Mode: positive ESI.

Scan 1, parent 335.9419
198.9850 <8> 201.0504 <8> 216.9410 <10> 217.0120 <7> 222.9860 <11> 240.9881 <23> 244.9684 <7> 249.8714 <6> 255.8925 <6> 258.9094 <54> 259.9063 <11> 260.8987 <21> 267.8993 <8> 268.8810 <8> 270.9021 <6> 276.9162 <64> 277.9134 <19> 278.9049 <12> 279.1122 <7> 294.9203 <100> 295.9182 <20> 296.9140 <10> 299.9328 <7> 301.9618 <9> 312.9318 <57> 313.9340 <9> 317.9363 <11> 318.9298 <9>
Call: Likely inorganic or metal-containing ion. Confidence 0.65. Observed at 13.0 min.

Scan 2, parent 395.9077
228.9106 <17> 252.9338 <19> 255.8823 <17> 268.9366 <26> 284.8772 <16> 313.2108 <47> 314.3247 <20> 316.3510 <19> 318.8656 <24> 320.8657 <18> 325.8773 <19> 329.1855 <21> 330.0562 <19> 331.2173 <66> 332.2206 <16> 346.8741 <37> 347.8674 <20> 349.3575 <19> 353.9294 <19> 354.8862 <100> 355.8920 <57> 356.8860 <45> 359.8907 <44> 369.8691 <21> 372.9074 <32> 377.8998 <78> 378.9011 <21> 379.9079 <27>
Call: Likely inorganic or metal-containing ion. Confidence 0.65. Observed at 12.5 min.

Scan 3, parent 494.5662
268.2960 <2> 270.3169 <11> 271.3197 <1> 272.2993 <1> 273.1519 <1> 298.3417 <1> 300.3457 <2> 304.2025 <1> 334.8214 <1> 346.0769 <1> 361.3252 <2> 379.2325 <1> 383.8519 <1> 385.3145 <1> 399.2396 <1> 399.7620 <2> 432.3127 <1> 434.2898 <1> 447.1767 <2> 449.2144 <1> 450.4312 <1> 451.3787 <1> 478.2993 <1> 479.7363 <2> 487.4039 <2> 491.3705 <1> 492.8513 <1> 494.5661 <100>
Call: Best ion formula, uncertain: C34H72N+. Observed at 13.5 min.

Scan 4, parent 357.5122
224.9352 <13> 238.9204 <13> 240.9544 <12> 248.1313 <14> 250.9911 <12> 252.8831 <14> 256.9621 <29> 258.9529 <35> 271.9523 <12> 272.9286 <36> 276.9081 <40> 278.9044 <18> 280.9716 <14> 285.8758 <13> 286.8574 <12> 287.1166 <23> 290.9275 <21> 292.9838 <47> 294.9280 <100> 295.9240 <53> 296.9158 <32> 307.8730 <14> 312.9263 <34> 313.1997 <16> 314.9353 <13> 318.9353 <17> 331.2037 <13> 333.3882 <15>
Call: Likely inorganic or metal-containing ion. Confidence 0.65. Observed at 12.7 min.

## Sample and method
Organism: Cyanobacteria
MS platform: microTOF LC
Preparation in this study: Crude extracts and 75% and 100% MeOH fractions after C8 chromatography; analysed by LC-MS on a microTOF LC instrument.
Setting: freshwater
Material: culture extract
Method: microTOF LC
Dataset: Freshwater Cyanobacteria Crudes and Fractions University of Hawaii at Manoa
